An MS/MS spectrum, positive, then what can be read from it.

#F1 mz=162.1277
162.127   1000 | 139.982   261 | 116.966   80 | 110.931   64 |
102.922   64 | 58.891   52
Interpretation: Tentative composition C11H16N+. May be an in-source fragment. Retention time: 2.1 min.

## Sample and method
MS platform: Q Exactive
Study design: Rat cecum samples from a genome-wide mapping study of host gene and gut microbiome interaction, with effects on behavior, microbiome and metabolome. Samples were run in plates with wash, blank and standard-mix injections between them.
Run type: blank
Method: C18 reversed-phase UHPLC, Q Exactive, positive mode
Title: SEED - Rat Cecum
Keywords: SEED, CMI, rat, cecum
